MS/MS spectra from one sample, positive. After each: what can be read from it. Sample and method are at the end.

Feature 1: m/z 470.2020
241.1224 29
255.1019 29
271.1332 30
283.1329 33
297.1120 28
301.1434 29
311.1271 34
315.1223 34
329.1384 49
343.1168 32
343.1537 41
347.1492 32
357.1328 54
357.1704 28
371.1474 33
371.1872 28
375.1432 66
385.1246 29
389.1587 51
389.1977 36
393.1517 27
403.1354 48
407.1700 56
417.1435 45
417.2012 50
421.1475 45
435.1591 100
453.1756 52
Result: The ion is C22H32NO10+. Observed at 6.1 min.

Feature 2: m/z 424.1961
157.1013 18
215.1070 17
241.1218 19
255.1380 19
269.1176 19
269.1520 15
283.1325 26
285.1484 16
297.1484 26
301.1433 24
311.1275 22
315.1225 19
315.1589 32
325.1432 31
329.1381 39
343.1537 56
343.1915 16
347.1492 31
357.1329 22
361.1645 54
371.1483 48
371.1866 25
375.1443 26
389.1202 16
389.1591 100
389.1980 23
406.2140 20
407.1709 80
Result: Ion C21H30NO8+, likely [M+NH4]+ of C21H26O8; structure open. Observed at 6.1 min.

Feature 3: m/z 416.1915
173.0960 25
215.1066 36 C14H15O2+
229.1227 26
233.1171 31 C14H17O3+
243.1017 38
257.1171 26 C16H17O3+
261.1118 39
271.0970 28 C16H15O4+
275.1281 46 C16H19O4+
279.1232 30 C15H19O5+
289.1075 41 C16H17O5+
289.1436 27 C17H21O4+
293.1382 36 C16H21O5+
303.1229 61 C17H19O5+
307.1175 26 C16H19O6+
307.1538 25 C17H23O5+
317.1385 30 C18H21O5+
321.1333 72 C17H21O6+
331.1175 32 C18H19O6+
335.1492 56 C18H23O6+
339.1441 39 C17H23O7+
349.1281 61 C18H21O7+
353.1593 59
363.1432 48
363.1808 38
367.1388 52 C18H23O8+
381.1542 100
399.1655 36 C19H27O9+
Result: Ion C19H30NO9+, likely [M+NH4]+ of C19H26O9; structure open. Observed at 6.2 min.

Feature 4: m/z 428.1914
231.1015 24 C14H15O3+
241.1221 27
269.1178 28 C17H17O3+
273.1125 38
287.1281 42 C17H19O4+
291.1232 24 C16H19O5+
301.1075 25 C17H17O5+
301.1437 29 C18H21O4+
305.1383 26 C17H21O5+
315.1230 48 C18H19O5+
315.1596 25 C19H23O4+
319.1176 24 C17H19O6+
319.1547 27 C18H23O5+
329.1384 28 C19H21O5+
329.1752 27
333.1336 67 C18H21O6+
343.1176 24 C19H19O6+
347.1489 60 C19H23O6+
347.1863 28
351.1440 40 C18H23O7+
361.1282 48 C19H21O7+
365.1597 58 C19H25O7+
375.1431 46
375.1815 38
379.1378 46
393.1539 100
393.1930 44
411.1632 53
Result: Ion C20H30NO9+, likely [M+NH4]+ of C20H26O9; structure open. Observed at 6.2 min.

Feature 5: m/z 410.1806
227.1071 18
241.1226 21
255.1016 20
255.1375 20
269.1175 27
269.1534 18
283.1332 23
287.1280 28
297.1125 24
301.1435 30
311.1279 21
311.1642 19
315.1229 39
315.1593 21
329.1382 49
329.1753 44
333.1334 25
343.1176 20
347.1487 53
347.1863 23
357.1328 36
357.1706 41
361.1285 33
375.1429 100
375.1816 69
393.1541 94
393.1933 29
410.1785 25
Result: Ion C20H28NO8+, likely [M+NH4]+ of C20H24O8; structure open. Observed at 6.2 min.

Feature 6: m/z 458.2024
173.0962 27
215.1066 31 C14H15O2+
241.1229 30 C16H17O2+
257.1176 36
275.1280 27 C16H19O4+
285.1120 43
299.1282 45 C18H19O4+
303.1231 46
313.1068 36
317.1385 50 C18H21O5+
321.1331 27
331.1173 45
331.1547 30 C19H23O5+
345.1334 67 C19H21O6+
349.1277 36
349.1652 28 C19H25O6+
359.1487 33
363.1440 77 C19H23O7+
373.1284 42 C20H21O7+
377.1598 53 C20H25O7+
381.1541 32
391.1368 72
395.1720 56 C20H27O8+
405.1487 66
405.1928 29
409.1496 53 C20H25O9+
423.1625 100
441.1792 37
Result: Ion C21H32NO10+, likely [M+NH4]+ of C21H28O10; structure open. Observed at 6.2 min.

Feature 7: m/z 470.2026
269.1173 31
283.1331 28
287.1282 28 C17H19O4+
297.1126 35
301.1438 32 C18H21O4+
311.1282 32 C19H19O4+
315.1233 35
329.1385 46 C19H21O5+
343.1548 32 C20H23O5+
347.1491 29 C19H23O6+
357.1333 47 C20H21O6+
357.1711 28 C21H25O5+
361.1650 33 C20H25O6+
371.1871 32
375.1438 66 C20H23O7+
385.1243 26
389.1576 56
389.2052 26
393.1518 26
399.1823 32
403.1348 47
407.1702 41 C21H27O8+
417.1440 45
417.2020 41
421.1464 51
435.1596 100
435.2103 29
453.1735 43
Result: Ion C22H32NO10+, likely [M+NH4]+ of C22H28O10; structure open. Observed at 6.2 min.

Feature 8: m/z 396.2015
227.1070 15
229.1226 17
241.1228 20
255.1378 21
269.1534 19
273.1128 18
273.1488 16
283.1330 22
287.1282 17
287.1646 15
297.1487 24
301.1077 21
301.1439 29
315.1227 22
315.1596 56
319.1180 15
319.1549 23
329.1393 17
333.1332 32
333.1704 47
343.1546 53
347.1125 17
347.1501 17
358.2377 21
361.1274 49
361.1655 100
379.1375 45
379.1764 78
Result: Mass differences fit NH3 to 379.1764, H2O + NH3 to 361.1655. Ranked ion formulas (unconfirmed): C20H30NO7+ 0.81. Top candidate: [M+NH4]+ of C20H26O7. Assuming C20H30NO7+: fragment formulas: 379.1764 C20H27O7+, 361.1655 C20H25O6+, 347.1501 C19H23O6+, 343.1546 C20H23O5+, 333.1704 C19H25O5+, 333.1332 C18H21O6+, 329.1393 C19H21O5+, 319.1549 C18H23O5+, 319.1180 C17H19O6+, 315.1596 C19H23O4+, 315.1227 C18H19O5+, 301.1439 C18H21O4+, 301.1077 C17H17O5+, 297.1487 C19H21O3+, 287.1646 C18H23O3+, 287.1282 C17H19O4+, 283.1330 C18H19O3+, 273.1488 C17H21O3+, 269.1534 C18H21O2+, 255.1378 C17H19O2+, 229.1226 C15H17O2+. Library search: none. Observed at 6.2 min.

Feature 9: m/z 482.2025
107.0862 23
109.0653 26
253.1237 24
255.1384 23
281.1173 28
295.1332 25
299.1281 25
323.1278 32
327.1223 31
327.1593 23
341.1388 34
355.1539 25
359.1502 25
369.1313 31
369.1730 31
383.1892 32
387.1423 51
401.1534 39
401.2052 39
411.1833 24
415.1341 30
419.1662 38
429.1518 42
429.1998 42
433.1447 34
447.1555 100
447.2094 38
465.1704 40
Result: The ion is C23H32NO10+. Observed at 6.2 min.

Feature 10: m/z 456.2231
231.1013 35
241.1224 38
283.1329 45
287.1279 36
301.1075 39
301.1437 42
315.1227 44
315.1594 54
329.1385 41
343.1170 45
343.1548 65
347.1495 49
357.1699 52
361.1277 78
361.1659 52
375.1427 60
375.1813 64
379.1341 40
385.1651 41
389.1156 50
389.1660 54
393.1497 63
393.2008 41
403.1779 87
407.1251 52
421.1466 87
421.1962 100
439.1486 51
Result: The ion is C22H34NO9+. A better scan would help confirm this. Observed at 6.3 min.

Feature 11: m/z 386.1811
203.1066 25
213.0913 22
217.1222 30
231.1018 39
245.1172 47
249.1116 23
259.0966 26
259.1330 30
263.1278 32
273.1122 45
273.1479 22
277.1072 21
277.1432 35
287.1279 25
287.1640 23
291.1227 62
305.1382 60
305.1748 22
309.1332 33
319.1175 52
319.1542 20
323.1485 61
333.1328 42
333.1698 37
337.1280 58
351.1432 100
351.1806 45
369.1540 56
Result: Ion C18H28NO8+, likely [M+NH4]+ of C18H24O8; structure open. Observed at 6.3 min.

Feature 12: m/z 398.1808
215.1068 28 C14H15O2+
229.1223 27 C15H17O2+
243.1018 25
243.1375 22
257.1174 38 C16H17O3+
257.1535 21 C17H21O2+
261.1122 22 C15H17O4+
271.1329 25 C17H19O3+
275.1280 28 C16H19O4+
285.1121 38 C17H17O4+
285.1487 22 C18H21O3+
289.1436 26 C17H21O4+
299.1641 24
303.1228 52 C17H19O5+
303.1591 28 C18H23O4+
317.1383 52 C18H21O5+
317.1749 45
321.1333 29 C17H21O6+
331.1175 35 C18H19O6+
335.1490 59 C18H23O6+
335.1853 20
345.1328 43
345.1702 42
349.1281 41 C18H21O7+
363.1432 100
363.1811 66
381.1540 73
381.1927 28
Result: Ion C19H28NO8+, likely [M+NH4]+ of C19H24O8; structure open. Observed at 6.3 min.

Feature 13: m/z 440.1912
86.0971 74
101.0602 90 C5H9O2+
102.0634 34
118.0866 93
257.1178 33 C16H17O3+
285.1127 38
285.1490 34 C18H21O3+
294.0335 44
295.0370 55
299.1279 52 C18H19O4+
299.1643 34 C19H23O3+
313.1436 38 C19H21O4+
327.1227 48 C19H19O5+
327.1596 35 C20H23O4+
331.1547 35 C19H23O5+
341.1750 48
345.1333 61 C19H21O6+
359.1482 59
359.1860 54
363.1438 41 C19H23O7+
373.1264 50
377.1595 67 C20H25O7+
387.1424 47
387.1813 72
391.1371 55
405.1538 100
405.1921 89
423.1597 76
Result: The ion is C21H30NO9+. Observed at 6.3 min.

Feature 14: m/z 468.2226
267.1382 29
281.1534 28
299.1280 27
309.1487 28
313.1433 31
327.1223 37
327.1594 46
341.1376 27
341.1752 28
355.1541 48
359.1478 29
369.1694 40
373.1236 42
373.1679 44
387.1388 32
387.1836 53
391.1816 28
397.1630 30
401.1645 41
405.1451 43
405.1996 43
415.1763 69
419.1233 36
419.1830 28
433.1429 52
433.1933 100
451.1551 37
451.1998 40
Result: The ion is C23H34NO9+. Observed at 6.3 min.

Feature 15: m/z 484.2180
118.0866 25
215.1070 24 C14H15O2+
283.1334 37
294.0338 24
297.1489 26
311.1280 35
315.1221 23
325.1432 29
329.1384 32
343.1544 42 C20H23O5+
353.1381 30
357.1340 30 C20H21O6+
357.1672 24
371.1498 45 C21H23O6+
375.1449 26 C20H23O7+
385.1652 28 C22H25O6+
389.1126 23
389.1611 53 C21H25O7+
399.1430 36
403.1766 57 C22H27O7+
407.1724 31 C21H27O8+
413.1515 26
417.1544 48 C22H25O8+
421.1914 27
431.1642 53
435.1700 40
449.1791 100
467.1969 29
Result: The ion is C23H34NO10+. Observed at 6.3 min.

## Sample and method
Source given for the study: environmental samples
MS platform: Q Exactive
Preparation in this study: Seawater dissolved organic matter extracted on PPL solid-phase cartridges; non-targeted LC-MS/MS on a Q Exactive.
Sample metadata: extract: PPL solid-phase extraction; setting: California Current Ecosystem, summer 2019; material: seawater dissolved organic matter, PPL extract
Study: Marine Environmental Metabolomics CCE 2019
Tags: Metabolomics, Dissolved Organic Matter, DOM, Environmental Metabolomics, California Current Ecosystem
